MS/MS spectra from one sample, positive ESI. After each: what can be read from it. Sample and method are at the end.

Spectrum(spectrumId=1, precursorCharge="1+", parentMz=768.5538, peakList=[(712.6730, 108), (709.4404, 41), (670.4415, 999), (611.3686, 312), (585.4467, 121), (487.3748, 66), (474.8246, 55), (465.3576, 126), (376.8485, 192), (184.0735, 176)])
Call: Ion formula probably C43H79NO8P+. A better scan would help confirm this. tR 8.2 min.

Spectrum(spectrumId=2, precursorCharge="1+", parentMz=724.4664, peakList=[(713.1474, 54), (662.6546, 36), (626.4980, 999, "C36H68NO7+ loss of H2O4S"), (476.8542, 33), (464.4456, 816, "C30H58NO2+"), (446.4345, 388), (303.9006, 36), (264.2687, 871, "C18H34N+"), (184.0731, 45), (177.9873, 33)])
Call: Likely the lipid SHexCer 30:1;O2 (C36H69NO11S, [M+H]+). tR 8.2 min.

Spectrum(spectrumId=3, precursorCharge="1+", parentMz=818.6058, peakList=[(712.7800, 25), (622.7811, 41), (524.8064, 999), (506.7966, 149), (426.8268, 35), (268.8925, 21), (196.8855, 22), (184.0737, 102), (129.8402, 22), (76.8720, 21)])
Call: Ion formula probably C48H85NO7P+. The call may need more than this one scan. Some main peaks are unassigned, so the spectrum may be mixed. tR 8.3 min.

Spectrum(spectrumId=4, precursorCharge="1+", parentMz=724.4664, peakList=[(712.9332, 68), (626.4993, 999, "C36H68NO7+ loss of H2O4S"), (464.4451, 872), (446.4352, 325, "C30H56NO+"), (264.2686, 928, "C18H34N+"), (194.2238, 51), (184.0736, 119, "C9H12O4+•"), (148.8087, 49), (128.1364, 51), (66.0335, 53, "C4H4N+")])
Call: Likely the lipid SHexCer 30:1;O2 (C36H69NO11S, [M+H]+). tR 8.3 min.

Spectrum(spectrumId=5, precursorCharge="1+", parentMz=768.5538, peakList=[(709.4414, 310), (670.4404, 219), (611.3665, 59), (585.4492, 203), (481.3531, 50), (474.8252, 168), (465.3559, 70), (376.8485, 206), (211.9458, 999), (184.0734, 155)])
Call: Ion formula probably C43H79NO8P+. Some main peaks are unassigned, so the spectrum may be mixed. tR 8.4 min.

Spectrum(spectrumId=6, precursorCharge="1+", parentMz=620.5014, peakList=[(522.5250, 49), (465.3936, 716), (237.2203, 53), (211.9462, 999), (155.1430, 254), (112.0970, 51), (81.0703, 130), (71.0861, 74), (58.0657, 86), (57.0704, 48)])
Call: Small ions: 155.1430 C10H19O+, 81.0703 C6H9+. tR 8.4 min.

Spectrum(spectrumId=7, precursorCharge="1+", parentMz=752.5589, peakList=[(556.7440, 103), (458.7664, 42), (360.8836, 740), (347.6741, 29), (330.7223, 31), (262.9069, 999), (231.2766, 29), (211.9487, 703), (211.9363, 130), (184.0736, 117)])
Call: Ion formula probably C43H79NO7P+. A better scan would help confirm this. Some main peaks are unassigned, so the spectrum may be mixed. tR 8.4 min.

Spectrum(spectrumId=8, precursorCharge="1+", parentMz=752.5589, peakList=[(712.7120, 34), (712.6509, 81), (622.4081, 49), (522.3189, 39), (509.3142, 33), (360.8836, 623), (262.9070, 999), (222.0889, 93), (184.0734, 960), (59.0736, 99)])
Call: Ion formula probably C43H79NO7P+. Some main peaks are unassigned, so the spectrum may be mixed. tR 8.5 min.

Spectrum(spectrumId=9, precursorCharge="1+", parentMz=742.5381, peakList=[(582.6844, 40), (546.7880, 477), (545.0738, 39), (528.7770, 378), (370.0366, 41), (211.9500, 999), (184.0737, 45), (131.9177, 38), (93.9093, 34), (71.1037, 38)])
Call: Ion formula probably C41H77NO8P+. A better scan would help confirm this. Some main peaks are unassigned, so the spectrum may be mixed. tR 8.5 min.

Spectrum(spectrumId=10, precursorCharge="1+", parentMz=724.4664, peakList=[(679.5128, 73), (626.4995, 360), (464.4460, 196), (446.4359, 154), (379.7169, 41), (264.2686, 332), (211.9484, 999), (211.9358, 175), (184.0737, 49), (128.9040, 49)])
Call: Ion formula probably C36H70NO11S+. A better scan would help confirm this. tR 8.5 min.

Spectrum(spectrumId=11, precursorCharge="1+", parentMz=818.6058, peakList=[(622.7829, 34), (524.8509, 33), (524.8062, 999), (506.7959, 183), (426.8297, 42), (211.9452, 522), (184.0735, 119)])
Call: Ion formula probably C48H85NO7P+. The call may need more than this one scan. Some main peaks are unassigned, so the spectrum may be mixed. tR 8.6 min.

Spectrum(spectrumId=12, precursorCharge="1+", parentMz=840.5749, peakList=[(840.5804, 88, "C46H83NO10P+ precursor"), (713.1053, 203), (644.7643, 60), (585.0348, 57), (546.7889, 638), (528.7769, 63), (198.0244, 57), (184.0735, 999, "C5H15NO4P+"), (101.9382, 51), (97.0469, 51)])
Call: Ion formula probably C46H83NO10P+. tR 8.6 min.

Spectrum(spectrumId=13, precursorCharge="1+", parentMz=810.6007, peakList=[(747.4837, 79), (712.6199, 301), (533.4557, 999, "C34H61O4+"), (505.9251, 65), (502.2543, 62), (423.1761, 68), (387.0351, 76), (245.2469, 72, "C15H33O2+"), (184.0735, 438, "C5H15NO4P+"), (64.9063, 62)])
Call: Ion C46H85NO8P+, likely [M+H]+ of C46H84NO8P; structure open. Class: Glycerophospholipids. tR 9.0 min.

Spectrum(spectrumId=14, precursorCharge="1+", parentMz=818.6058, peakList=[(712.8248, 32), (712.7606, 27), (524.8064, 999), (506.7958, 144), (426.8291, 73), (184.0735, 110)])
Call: Ion formula probably C48H85NO7P+. The call may need more than this one scan. Some main peaks are unassigned, so the spectrum may be mixed. tR 9.0 min.

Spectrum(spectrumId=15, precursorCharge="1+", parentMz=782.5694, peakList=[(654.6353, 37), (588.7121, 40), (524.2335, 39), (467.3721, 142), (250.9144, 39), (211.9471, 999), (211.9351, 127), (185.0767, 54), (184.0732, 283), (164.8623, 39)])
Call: Ion formula probably C44H81NO8P+. A better scan would help confirm this. Some main peaks are unassigned, so the spectrum may be mixed. tR 9.1 min.

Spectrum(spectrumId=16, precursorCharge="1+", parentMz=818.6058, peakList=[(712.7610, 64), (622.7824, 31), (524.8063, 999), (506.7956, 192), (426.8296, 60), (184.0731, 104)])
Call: Ion formula probably C48H85NO7P+. The call may need more than this one scan. Some main peaks are unassigned, so the spectrum may be mixed. tR 9.1 min.

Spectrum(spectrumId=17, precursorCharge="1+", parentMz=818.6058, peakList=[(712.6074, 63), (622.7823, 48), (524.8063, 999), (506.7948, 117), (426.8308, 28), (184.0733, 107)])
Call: Ion formula probably C48H85NO7P+. The call may need more than this one scan. Some main peaks are unassigned, so the spectrum may be mixed. tR 9.1 min.

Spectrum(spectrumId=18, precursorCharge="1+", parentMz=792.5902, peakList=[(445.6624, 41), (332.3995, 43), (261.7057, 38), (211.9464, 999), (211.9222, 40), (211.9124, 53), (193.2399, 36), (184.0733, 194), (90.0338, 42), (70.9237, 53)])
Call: Ion formula probably C46H83NO7P+. Some main peaks are unassigned, so the spectrum may be mixed. tR 9.1 min.

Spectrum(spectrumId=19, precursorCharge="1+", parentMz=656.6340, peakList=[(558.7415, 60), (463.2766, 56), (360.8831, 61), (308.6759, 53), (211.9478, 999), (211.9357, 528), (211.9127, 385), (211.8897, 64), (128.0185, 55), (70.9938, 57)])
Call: Likely inorganic or metal-containing ion. tR 9.1 min.

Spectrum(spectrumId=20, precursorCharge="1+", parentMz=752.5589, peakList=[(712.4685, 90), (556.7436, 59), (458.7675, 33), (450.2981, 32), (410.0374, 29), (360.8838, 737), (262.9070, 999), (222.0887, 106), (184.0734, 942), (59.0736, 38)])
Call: Ion formula probably C43H79NO7P+. A better scan would help confirm this. Some main peaks are unassigned, so the spectrum may be mixed. tR 9.2 min.

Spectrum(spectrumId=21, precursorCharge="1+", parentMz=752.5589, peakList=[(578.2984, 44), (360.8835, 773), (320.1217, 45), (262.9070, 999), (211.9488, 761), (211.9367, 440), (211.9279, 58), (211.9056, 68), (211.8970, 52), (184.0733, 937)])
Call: Ion formula probably C43H79NO7P+. A better scan would help confirm this. Some main peaks are unassigned, so the spectrum may be mixed. tR 9.2 min.

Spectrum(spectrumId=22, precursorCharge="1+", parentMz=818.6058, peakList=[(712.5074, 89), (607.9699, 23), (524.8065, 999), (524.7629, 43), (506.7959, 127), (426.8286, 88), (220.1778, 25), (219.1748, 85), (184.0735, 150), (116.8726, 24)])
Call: Ion formula probably C48H85NO7P+. The call may need more than this one scan. Some main peaks are unassigned, so the spectrum may be mixed. tR 9.2 min.

Spectrum(spectrumId=23, precursorCharge="1+", parentMz=752.5589, peakList=[(712.6586, 106), (654.5311, 85), (503.6701, 58), (492.4787, 74, "C32H62NO2+"), (360.8840, 424), (338.3427, 100, "C22H44NO+"), (264.2683, 98, "C18H34N+"), (262.9071, 558), (184.0735, 999, "C5H15NO4P+"), (150.1208, 58)])
Call: Ion formula probably C43H79NO7P+. A better scan would help confirm this. tR 9.3 min.

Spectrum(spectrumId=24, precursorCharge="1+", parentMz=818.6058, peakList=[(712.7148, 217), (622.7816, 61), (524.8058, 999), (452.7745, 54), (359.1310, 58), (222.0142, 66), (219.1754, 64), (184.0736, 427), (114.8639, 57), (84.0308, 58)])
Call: Ion formula probably C48H85NO7P+. The call may need more than this one scan. Some main peaks are unassigned, so the spectrum may be mixed. tR 9.3 min.

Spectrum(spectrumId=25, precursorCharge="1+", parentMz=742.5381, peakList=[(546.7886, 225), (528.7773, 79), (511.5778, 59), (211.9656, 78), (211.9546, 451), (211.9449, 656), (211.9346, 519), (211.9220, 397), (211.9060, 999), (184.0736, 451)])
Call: Ion formula probably C41H77NO8P+. A better scan would help confirm this. Some main peaks are unassigned, so the spectrum may be mixed. tR 9.3 min.

Spectrum(spectrumId=26, precursorCharge="1+", parentMz=816.5749, peakList=[(712.8220, 75), (712.7612, 122), (574.5903, 57), (184.0732, 999, "C5H15NO4P+"), (127.1664, 44), (125.9494, 50), (89.0065, 47), (87.1218, 52), (68.0960, 63)])
Call: Tentatively the lipid PC 36:3;O2 (C44H82NO10P, [M+H]+). tR 9.3 min.

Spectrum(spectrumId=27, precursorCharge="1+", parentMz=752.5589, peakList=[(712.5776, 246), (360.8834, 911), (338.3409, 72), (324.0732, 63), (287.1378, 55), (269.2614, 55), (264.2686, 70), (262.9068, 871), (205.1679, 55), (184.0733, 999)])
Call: Ion formula probably C43H79NO7P+. A better scan would help confirm this. Some main peaks are unassigned, so the spectrum may be mixed. tR 9.3 min.

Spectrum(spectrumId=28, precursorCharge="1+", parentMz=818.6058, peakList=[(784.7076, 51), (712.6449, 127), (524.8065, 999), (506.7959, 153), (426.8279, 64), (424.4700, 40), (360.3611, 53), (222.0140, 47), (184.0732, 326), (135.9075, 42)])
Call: Ion formula probably C48H85NO7P+. The call may need more than this one scan. Some main peaks are unassigned, so the spectrum may be mixed. tR 9.3 min.

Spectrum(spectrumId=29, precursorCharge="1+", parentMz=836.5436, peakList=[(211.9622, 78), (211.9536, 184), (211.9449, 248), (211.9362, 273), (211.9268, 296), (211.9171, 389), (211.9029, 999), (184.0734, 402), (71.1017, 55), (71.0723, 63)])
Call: Ion formula probably C46H79NO10P+. A better scan would help confirm this. Some main peaks are unassigned, so the spectrum may be mixed. tR 9.3 min.

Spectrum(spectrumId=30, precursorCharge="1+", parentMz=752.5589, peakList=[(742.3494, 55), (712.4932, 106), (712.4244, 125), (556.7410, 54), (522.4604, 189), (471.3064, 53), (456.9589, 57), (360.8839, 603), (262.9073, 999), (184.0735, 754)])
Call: Ion formula probably C43H79NO7P+. A better scan would help confirm this. Some main peaks are unassigned, so the spectrum may be mixed. tR 9.4 min.

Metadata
Organism or sample type: Saccharomyces cerevisiae
Instrument: Q Exactive
Study design: Targeted lipidomics validation of LipidCreator transition lists in a yeast lipid matrix. Target lipids were spiked into Saccharomyces cerevisiae extract alongside decoy lipids to assess true and false identifications. No experimental group comparison is designed.
Method: LC-MS PRM, Q Exactive HF, C18 reverse phase
Material: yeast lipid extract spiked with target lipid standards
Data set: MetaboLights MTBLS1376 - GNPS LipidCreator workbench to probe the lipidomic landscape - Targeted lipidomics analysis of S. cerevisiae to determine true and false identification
